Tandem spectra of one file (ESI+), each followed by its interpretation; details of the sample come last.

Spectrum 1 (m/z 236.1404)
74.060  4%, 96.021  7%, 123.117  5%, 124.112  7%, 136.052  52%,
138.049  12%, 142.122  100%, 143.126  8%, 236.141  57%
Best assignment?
Low-mass fragments fit 142.122 C8H16NO+, 124.112 C8H14N+. Retention time: 6.4 min.

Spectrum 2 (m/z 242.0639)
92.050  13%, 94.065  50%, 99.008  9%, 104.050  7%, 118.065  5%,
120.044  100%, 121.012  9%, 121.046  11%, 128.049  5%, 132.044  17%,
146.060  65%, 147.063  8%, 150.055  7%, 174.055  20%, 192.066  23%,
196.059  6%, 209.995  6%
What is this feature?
Tentative formulas, best first: C10H12NO6+ (score 0.73, explains 79%). The first would be C10H11NO6 as [M+H]+. Under C10H12NO6+: fragments: 196.059 C9H10NO4+, 150.055 C8H8NO2+, 146.060 C9H8NO+, 132.044 C8H6NO+, 128.049 C9H6N+, 120.044 C7H6NO+, 118.065 C8H8N+, 104.050 C7H6N+, 99.008 C4H3O3+, 94.065 C6H8N+, 92.050 C6H6N+. Retention time: 6.7 min.

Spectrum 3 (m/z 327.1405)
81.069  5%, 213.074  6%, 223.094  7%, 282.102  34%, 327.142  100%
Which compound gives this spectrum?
Best ion formula, uncertain: C14H24NaO7+. A better scan would help confirm this. Retention time: 6.7 min.

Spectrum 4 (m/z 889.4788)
70.065  7% <C4H8N+>, 120.081  4% <C8H10N+>, 136.074  4% <C8H10NO+>, 155.082  8% <C7H11N2O2+>, 217.133  21% <C13H17N2O+>,
229.154  79% <C11H21N2O3+>, 230.158  9%, 235.145  10%, 245.129  22% <C14H17N2O2+>, 263.139  19% <C14H19N2O3+>,
286.176  23%, 337.223  6%, 360.190  7%, 383.229  87%, 384.232  18%,
399.204  7%, 889.480  100% <precursor>
Identity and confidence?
[M+H]+ of C46H64N8O10; a weak lead is CCC(C)C(NC(=O)C1CCCN1C(=O)CNC(=O)C1CCCN1C(=O)C(Cc1ccccc1)NC(=O)C1CCCN1C(=O)C(Cc1ccc(O)cc1)NC(=O)C(N)C(C)C)C(=O)O or something close to it. Likely class: Carboxylic acids and derivatives. Retention time: 6.8 min.
Chance of each structure for C46H64N8O10 [M+H]+: CCC(C)C(NC(=O)C1CCCN1C(=O)CNC(=O)C1CCCN1C(=O)C(Cc1ccccc1)NC(=O)C1CCCN1C(=O)C(Cc1ccc(O)cc1)NC(=O)C(N)C(C)C)C(=O)O (0.37); CCC(C)C(NC(=O)C1CCCN1C(=O)CNC(=O)C1CCCN1C(=O)C(Cc1ccccc1)NC(=O)C1CCCN1C(=O)C(NC(=O)C(N)Cc1ccc(O)cc1)C(C)C)C(=O)O (in silico) (0.03); not listed (0.60)

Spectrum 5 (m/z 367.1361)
195.061  5% <C8H12NaO4+ (C8H12O4 lost)>, 280.154  11%, 281.101  6% <C14H17O6+ (C2H7NaO2 lost)>, 367.136  100% <precursor>
Best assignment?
Best ion formula, uncertain: C16H24NaO8+. A better scan would help confirm this. Retention time: 8.2 min.
Chance of each structure for C16H24O8 [M+Na]+: 1,6,11,16-tetraoxacycloicosane-2,5,12,15-tetrone, O=C1CCC(=O)OCCCCOC(=O)CCC(=O)OCCCCO1 (0.14); 1,4,11,14-tetraoxacycloicosane-5,10,15,20-tetrone, O=C1CCCCC(=O)OCCOC(=O)CCCCC(=O)OCCO1 (0.03); not listed (0.83)

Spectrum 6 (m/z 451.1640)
82.989  5% <H4O3P+>, 83.049  30% <C5H7O+>, 101.060  6% <C5H9O2+>, 117.010  32%, 135.021  13% <C4H8O3P+>,
147.021  21% <C5H8O3P+>, 147.116  6% <C11H15+>, 165.031  27% <C5H10O4P+>, 175.015  95% <C6H8O4P+>, 176.019  4%,
181.026  16% <C5H10O5P+>, 227.047  12%, 231.078  13% <C10H16O4P+>, 275.068  16%, 313.120  6% <C15H22O5P+ (C4H11O3P lost)>,
321.029  5% <C11H15O7P2+ (C8H18O lost)>, 331.131  37%, 332.134  5%, 377.093  8%, 387.193  16%,
395.103  18% <C15H25O8P2+ (C4H8 lost)>, 433.153  9% <C19H31O7P2+ (H2O lost)>, 451.164  100% <precursor>
Best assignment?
Best ion formula, uncertain: C19H33O8P2+. Retention time: 8.6 min.

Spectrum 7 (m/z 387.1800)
93.069  4% <C7H9+>, 105.070  100% <C8H9+>, 106.073  8%, 119.049  21% <C8H7O+>, 121.065  10% <C8H9O+>
What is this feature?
[M+H]+ of C22H26O6; best candidate, uncertain: Cc1ccc(C2OC3COC(c4ccc(C)cc4)OC3C(C(O)CO)O2)cc1. Retention time: 8.8 min.
Chance of each structure for C22H26O6 [M+H]+: Cc1ccc(C2OC3COC(c4ccc(C)cc4)OC3C(C(O)CO)O2)cc1 (0.51); Cc1ccc(C2OCC(C3OC(c4ccc(C)cc4)OC3C(O)CO)O2)cc1 (0.05); Cc1ccc(C2OCC(C(O)C(O)C3COC(c4ccc(C)cc4)O3)O2)cc1 (0.04); not listed (0.40)

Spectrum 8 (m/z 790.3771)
105.070  72% <C8H9+>, 106.073  7%, 121.065  32% <C8H9O+>, 129.055  8% <C6H9O3+>, 147.065  9% <C6H11O4+>,
267.123  10% <C14H19O5+>, 387.180  50% <C22H27O6+>, 388.184  11%, 404.207  19% <C22H30NO6+>, 405.210  5%,
406.154  4%, 409.162  100% <C24H25O6+>
Which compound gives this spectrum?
Best ion formula, uncertain: C44H56NO12+. Another ion of the same compound would help confirm this. Retention time: 9.0 min.

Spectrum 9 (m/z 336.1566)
81.070  6% <C6H9+>, 123.117  10% <C9H15+>, 124.112  56% <C8H14N+>, 136.052  100% <C5H11ClNO+>, 138.049  21%,
242.139  8% <C12H20NO4+ (C3H7ClO lost)>, 336.157  34% <precursor>
Which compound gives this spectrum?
Best ion formula, uncertain: C15H27ClNO5+. Retention time: 9.4 min.
Chance of each structure for C15H26ClNO5 [M+H]+: CC1(C)CC(OC(=O)CCC(=O)O)CC(C)(C)N1OCCCl (in silico) (0.15); not listed (0.85)

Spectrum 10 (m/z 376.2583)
125.071  5% <C6H9N2O+>, 126.055  4% <C6H8NO2+>, 191.118  2% <C11H15N2O+ (C10H19NO2 lost)>, 208.144  6% <C11H18N3O+ (C10H16O2 lost)>, 209.129  22% <C11H17N2O2+ (C10H17NO lost)>,
210.115  2%, 210.132  3%, 218.129  10% <C12H16N3O+ (C9H18O2 lost)>, 219.113  3% <C12H15N2O2+ (C9H19NO lost)>, 274.191  1% <C16H24N3O+ (C5H10O2 lost)>,
275.176  12% <C16H23N2O2+ (*c1cc(NC(=O)C(C)(C)C)cc(NC(=O)C(C)(C)C)c1)>, 276.179  2%, 292.202  23% <C16H26N3O2+ (*Nc1cc(NC(=O)C(C)(C)C)cc(NC(=O)C(C)(C)C)c1)>, 293.187  9% <C19H23N3+•>, 294.191  1%,
302.187  19% <C17H24N3O2+ (C4H10O lost)>, 303.190  3%, 358.250  1%, 376.259  100% <precursor>
Identity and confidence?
Likely CC(C)(C)C(=O)Nc1cc(NC(=O)C(C)(C)C)cc(NC(=O)C(C)(C)C)c1 (C21H33N3O3, [M+H]+). Likely class: Benzene and substituted derivatives. Retention time: 9.5 min.
Chance of each structure for C21H33N3O3 [M+H]+: CC(C)(C)C(=O)Nc1cc(NC(=O)C(C)(C)C)cc(NC(=O)C(C)(C)C)c1 (0.71); not listed (0.29)

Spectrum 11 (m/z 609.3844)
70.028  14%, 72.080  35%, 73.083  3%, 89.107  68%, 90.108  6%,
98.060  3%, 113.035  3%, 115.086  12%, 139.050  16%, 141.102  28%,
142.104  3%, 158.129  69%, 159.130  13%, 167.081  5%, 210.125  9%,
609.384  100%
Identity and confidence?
Low-mass fragments fit 167.081 C8H11N2O2+, 158.129 C7H16N3O+, 141.102 C7H13N2O+, 139.050 C6H7N2O2+, 115.086 C5H11N2O+, 89.107 C4H13N2+, 72.080 C4H10N+, 70.028 C3H4NO+. Retention time: 9.7 min.

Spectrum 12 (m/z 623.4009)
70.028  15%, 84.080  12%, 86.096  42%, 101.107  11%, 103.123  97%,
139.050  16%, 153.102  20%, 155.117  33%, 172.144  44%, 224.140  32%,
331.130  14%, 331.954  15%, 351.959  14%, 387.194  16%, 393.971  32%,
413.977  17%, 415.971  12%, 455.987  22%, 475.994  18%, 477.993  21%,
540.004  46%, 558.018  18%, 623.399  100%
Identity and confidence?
Low-mass fragments fit 153.102 C8H13N2O+, 103.123 C5H15N2+, 101.107 C5H13N2+, 86.096 C5H12N+, 84.080 C5H10N+, 70.028 C3H4NO+. Retention time: 9.9 min.

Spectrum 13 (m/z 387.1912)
71.049  4% <C4H7O+>, 83.049  10% <C5H7O+>, 105.070  8% <C8H9+>, 119.049  13% <C8H7O+>, 175.015  100% <C6H8O4P+>,
176.019  6%, 227.047  5% <C10H12O4P+ (C9H20O2 lost)>, 231.078  5% <C10H16O4P+ (C9H16O2 lost)>, 275.068  5% <C11H16O6P+ (C8H16 lost)>, 331.130  49% <C15H24O6P+ (C4H8 lost)>,
332.134  7%, 387.192  37% <precursor>
Identity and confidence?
Best ion formula, uncertain: C19H32O6P+. Retention time: 9.9 min.
Chance of each structure for C19H31O6P [M+H]+: CC(C)(C)c1ccc(OP2(=O)OCC(CO)(CO)CO2)c(C(C)(C)C)c1 (in silico) (0.18); not listed (0.82)

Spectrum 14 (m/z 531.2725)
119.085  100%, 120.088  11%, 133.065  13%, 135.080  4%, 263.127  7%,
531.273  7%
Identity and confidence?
Low-mass fragments fit 119.085 C9H11+. Tentative formulas, best first: C21H43N2O13+ (score 0.11, explains 100%). Retention time: 10.0 min.

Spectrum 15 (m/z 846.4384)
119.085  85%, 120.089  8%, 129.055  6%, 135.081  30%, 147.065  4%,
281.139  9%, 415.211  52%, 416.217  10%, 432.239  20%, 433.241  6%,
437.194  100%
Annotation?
Low-mass fragments fit 135.081 C9H11O+, 119.085 C9H11+. Retention time: 10.1 min.

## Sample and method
Species: Burkholderia cenocepacia
Instrument: impact II
Medium: M9 minimal medium
Strain: J2315
Method: positive mode, impact II
Extract: ethyl acetate
Dataset: 04142022 B.cenocepacia pigment specific metabolism
Keywords: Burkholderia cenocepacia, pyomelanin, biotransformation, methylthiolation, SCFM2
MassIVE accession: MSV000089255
